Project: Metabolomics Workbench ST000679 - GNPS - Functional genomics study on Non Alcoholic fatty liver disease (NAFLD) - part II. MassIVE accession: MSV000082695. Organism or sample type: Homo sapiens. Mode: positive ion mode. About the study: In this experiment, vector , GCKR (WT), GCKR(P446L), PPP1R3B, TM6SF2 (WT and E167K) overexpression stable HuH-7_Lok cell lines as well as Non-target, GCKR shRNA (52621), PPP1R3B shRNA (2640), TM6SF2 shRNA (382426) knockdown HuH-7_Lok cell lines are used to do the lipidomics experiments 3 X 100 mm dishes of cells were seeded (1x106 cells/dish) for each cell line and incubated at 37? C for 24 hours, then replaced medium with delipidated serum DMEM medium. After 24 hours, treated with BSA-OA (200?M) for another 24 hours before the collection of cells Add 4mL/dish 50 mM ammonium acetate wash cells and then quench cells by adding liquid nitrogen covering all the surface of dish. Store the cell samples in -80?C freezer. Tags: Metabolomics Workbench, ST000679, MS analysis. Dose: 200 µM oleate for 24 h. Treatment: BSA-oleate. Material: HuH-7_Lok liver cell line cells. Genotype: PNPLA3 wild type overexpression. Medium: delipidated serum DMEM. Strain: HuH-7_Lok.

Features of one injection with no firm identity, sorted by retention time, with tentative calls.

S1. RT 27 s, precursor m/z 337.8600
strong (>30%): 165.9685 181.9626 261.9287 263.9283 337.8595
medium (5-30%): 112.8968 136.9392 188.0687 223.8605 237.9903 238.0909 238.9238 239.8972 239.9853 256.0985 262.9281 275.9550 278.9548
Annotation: Reads as inorganic or metal-containing ion. Confidence 0.65.

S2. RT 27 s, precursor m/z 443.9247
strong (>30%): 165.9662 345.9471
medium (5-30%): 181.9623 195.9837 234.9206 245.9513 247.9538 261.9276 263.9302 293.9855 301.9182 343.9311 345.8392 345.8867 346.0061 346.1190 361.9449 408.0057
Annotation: Reads as inorganic or metal-containing ion. Confidence 0.65.

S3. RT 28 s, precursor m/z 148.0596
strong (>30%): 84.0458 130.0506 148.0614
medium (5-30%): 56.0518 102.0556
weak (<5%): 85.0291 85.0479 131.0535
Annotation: Fragments with one fitting formula: 130.0506 C5H8NO3+, 102.0556 C4H8NO2+. Formula: undetermined. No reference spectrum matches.

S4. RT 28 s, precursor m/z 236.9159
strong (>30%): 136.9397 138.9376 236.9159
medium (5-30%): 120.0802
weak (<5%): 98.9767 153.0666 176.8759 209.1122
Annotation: Losses from the precursor: H3PO4 to 138.9376. Formula: undetermined. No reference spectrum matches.

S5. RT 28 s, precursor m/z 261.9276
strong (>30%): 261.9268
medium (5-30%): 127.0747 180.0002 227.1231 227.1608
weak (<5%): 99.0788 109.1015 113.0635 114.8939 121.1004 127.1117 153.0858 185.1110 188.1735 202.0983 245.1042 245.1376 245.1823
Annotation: Formula: undetermined. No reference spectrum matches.

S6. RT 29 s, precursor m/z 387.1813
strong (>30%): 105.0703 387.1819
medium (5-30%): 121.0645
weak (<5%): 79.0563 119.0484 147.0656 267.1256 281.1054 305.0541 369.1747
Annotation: C22H27O6+; most likely C22H26O6 as [M+H]+. No structure assigned. Confidence 0.90.
Assigned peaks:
- 105.0703 C8H9+
- 121.0645 C8H9O+
- 387.1819 C22H27O6+ precursor
Candidates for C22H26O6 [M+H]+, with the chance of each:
- Cc1ccc(C2OC3COC(c4ccc(C)cc4)OC3C(C(O)CO)O2)cc1 51%
- Cc1ccc(C2OCC(C3OC(c4ccc(C)cc4)OC3C(O)CO)O2)cc1 5%
- Cc1ccc(C2OCC(C(O)C(O)C3COC(c4ccc(C)cc4)O3)O2)cc1 4%
- other 40%

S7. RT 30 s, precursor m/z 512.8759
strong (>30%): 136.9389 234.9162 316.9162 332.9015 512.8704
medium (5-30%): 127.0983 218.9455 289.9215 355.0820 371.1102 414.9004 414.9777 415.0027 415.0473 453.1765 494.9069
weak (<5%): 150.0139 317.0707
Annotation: Reads as inorganic or metal-containing ion. Confidence 0.80.

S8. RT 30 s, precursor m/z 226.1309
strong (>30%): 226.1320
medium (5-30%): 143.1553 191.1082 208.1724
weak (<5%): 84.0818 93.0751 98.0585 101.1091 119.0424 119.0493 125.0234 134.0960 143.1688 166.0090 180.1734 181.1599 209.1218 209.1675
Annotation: Fragments with one fitting formula: 134.0960 C9H12N+. Formula: undetermined. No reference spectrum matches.

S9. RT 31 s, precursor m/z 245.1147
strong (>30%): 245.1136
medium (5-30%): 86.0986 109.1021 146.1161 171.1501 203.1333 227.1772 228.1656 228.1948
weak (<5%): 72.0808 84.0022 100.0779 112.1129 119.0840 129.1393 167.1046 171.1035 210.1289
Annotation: Fragments with one fitting formula: 112.1129 C7H14N+, 109.1021 C8H13+, 72.0808 C4H10N+. Formula: undetermined. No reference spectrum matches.

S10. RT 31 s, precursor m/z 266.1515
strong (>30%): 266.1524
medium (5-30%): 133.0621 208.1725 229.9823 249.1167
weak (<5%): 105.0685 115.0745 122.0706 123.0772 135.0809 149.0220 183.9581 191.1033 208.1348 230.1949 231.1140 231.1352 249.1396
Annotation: Losses from the precursor: H2O + NH3 to 231.1140. Fragments with one fitting formula: 135.0809 C9H11O+. Formula: undetermined. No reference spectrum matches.

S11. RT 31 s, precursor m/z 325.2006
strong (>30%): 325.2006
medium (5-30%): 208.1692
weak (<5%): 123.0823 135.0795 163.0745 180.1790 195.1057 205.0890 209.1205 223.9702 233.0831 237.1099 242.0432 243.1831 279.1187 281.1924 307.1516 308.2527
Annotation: The ion is C14H30KN4O2+. This ion alone may not settle the call.

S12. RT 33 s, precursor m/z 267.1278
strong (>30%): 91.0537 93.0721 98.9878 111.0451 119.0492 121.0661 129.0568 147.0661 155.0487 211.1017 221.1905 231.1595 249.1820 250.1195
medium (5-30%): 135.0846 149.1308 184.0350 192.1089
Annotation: Losses from the precursor: C5H8O4 to 135.0846. Formula: undetermined. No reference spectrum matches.

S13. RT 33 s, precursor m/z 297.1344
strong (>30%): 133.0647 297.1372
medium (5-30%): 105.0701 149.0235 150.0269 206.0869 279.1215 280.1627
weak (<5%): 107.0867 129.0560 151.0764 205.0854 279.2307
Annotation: Tentative formulas, best first: C15H21O6+ 0.93. The first would be C15H20O6 as [M+H]+. Assuming C15H21O6+: fragments: 279.1215 C15H19O5+, 149.0235 C8H5O3+, 133.0647 C9H9O+, 105.0701 C8H9+. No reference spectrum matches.

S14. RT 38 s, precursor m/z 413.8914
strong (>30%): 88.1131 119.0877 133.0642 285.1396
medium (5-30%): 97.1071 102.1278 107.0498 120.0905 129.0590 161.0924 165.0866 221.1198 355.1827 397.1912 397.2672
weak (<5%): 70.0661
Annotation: Fragments with one fitting formula: 107.0498 C7H7O+, 102.1278 C6H16N+. Formula: undetermined. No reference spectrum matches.

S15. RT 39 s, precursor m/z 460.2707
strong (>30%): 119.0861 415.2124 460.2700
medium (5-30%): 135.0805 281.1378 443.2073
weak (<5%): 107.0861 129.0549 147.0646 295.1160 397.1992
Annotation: Tentative composition C26H38NO6+. Confidence 0.59.
Assigned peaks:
- 119.0861 C9H11+
- 135.0805 C9H11O+
- 281.1378 C15H21O5+
- 415.2124 C24H31O6+ (C2H7N lost)
- 460.2700 C26H38NO6+ precursor

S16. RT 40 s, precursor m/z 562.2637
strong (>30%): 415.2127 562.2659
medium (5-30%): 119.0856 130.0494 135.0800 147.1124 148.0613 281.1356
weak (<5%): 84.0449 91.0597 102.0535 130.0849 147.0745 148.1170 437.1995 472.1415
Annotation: Fragments with one fitting formula: 147.1124 C6H15N2O2+, 130.0494 C5H8NO3+, 119.0856 C9H11+. Formula: undetermined. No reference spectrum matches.

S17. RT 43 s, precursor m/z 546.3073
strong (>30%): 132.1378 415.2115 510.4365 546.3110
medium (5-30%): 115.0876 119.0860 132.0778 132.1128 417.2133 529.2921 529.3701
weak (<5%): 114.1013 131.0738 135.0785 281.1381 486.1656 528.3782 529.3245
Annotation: Fragments with one fitting formula: 132.1378 C7H18NO+, 132.1128 C5H14N3O+, 119.0860 C9H11+, 115.0876 C5H11N2O+. Formula: undetermined. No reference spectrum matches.

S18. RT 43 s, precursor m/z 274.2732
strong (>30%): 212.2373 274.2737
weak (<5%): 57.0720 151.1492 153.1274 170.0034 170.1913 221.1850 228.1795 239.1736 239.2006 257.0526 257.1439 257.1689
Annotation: Tentative composition C16H36NO2+. A better scan would help confirm this. Confidence 0.73.
Assigned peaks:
- 212.2373 C14H30N+ (C2H6O2 lost)
- 274.2737 C16H36NO2+ precursor
Candidates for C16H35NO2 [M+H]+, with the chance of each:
- Lauryldiethanolamine, CCCCCCCCCCCCN(CCO)CCO 44%
- other 56%

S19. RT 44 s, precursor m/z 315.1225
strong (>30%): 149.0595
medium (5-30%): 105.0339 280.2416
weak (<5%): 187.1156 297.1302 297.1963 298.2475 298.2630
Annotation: [M+H]+ of C18H18O5; best candidate, uncertain: Diethylene glycol dibenzoate, O=C(OCCOCCOC(=O)c1ccccc1)c1ccccc1. A better scan would help confirm this. Confidence 0.51.
Assigned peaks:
- 105.0339 C7H5O+
- 149.0595 C9H9O2+
Candidates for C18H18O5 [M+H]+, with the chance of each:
- Diethylene glycol dibenzoate, O=C(OCCOCCOC(=O)c1ccccc1)c1ccccc1 51%
- other 49%

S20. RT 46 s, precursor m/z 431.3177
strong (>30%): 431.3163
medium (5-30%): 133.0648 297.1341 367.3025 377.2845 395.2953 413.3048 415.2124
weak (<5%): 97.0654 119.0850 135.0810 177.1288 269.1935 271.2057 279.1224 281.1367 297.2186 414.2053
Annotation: Likely CC(CCCC(C)C1CCC2C3C(O)CC4=CC(=O)CCC4(C)C3CCC12C)C(=O)O (C27H42O4, [M+H]+). Confidence 0.73.
Assigned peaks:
- 97.0654 C6H9O+
- 119.0850 C9H11+
- 133.0648 C9H9O+
- 135.0810 C9H11O+
- 271.2057 C19H27O+
- 377.2845 C27H37O+ (3 H2O lost)
- 395.2953 C27H39O2+ (2 H2O lost)
- 413.3048 C27H41O3+ (H2O lost)
- 431.3163 C27H43O4+ precursor
Candidates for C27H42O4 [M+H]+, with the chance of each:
- CC(CCCC(C)C1CCC2C3C(O)CC4=CC(=O)CCC4(C)C3CCC12C)C(=O)O 73%
- CC(CCCC(C)C1(O)CCC2C3CCC4=CC(=O)CCC4(C)C3CCC21C)C(=O)O 4%
- other 23%

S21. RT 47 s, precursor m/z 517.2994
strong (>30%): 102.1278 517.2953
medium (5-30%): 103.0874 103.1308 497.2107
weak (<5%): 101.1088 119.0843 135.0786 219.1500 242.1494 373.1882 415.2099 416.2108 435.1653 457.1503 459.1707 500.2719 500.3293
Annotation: Fragments with one fitting formula: 103.0874 C4H11N2O+, 102.1278 C6H16N+. Formula: undetermined. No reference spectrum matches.

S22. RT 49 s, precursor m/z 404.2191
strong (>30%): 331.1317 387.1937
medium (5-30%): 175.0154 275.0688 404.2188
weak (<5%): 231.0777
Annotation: Reads as metal adduct ion. Confidence 0.57.

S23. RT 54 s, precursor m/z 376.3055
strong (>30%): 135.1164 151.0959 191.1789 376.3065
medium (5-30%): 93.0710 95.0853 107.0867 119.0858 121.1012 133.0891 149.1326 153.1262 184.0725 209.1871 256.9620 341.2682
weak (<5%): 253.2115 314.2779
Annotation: Tentative composition C20H42NO5+. Confidence 0.75.
Assigned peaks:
- 95.0853 C7H11+
- 119.0858 C9H11+
- 121.1012 C9H13+
- 135.1164 C10H15+
- 149.1326 C11H17+
- 151.0959 C6H15O4+
- 191.1789 C14H23+
- 341.2682 C20H37O4+ (H2O + NH3 lost)
- 376.3065 C20H42NO5+ precursor

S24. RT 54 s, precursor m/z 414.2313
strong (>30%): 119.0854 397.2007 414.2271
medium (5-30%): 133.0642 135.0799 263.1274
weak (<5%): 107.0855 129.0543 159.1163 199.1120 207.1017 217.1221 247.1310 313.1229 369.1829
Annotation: C24H32NO5+; most likely C24H28O5 as [M+NH4]+. No structure assigned. Confidence 0.88.
Assigned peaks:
- 107.0855 C8H11+
- 119.0854 C9H11+
- 133.0642 C9H9O+
- 135.0799 C9H11O+
- 263.1274 C15H19O4+
- 397.2007 C24H29O5+ (NH3 lost)
- 414.2271 C24H32NO5+ precursor

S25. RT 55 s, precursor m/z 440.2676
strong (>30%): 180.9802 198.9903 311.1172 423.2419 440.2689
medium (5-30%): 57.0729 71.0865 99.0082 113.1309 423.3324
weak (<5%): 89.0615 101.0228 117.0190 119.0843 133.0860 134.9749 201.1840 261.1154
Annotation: Likely Docusate, CCCCC(CC)COC(=O)CC(C(=O)OCC(CC)CCCC)S(=O)(=O)O (C20H38O7S, [M+NH4]+). Confidence 0.76.
Assigned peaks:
- 71.0865 C5H11+
- 99.0082 C4H3O3+
- 101.0228 C4H5O3+
- 117.0190 C4H5O4+
- 180.9802 C4H5O6S+
- 198.9903 C4H7O7S+
- 201.1840 C12H25O2+
- 311.1172 C12H23O7S+
- 423.2419 C20H39O7S+ (NH3 lost)
- 440.2689 C20H42NO7S+ precursor
Candidates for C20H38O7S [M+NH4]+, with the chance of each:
- Docusate, CCCCC(CC)COC(=O)CC(C(=O)OCC(CC)CCCC)S(=O)(=O)O 76%
- 1,4-dioctoxy-1,4-dioxobutane-2-sulfonic acid, CCCCCCCCOC(=O)CC(C(=O)OCCCCCCCC)S(=O)(=O)O 4%
- other 20%
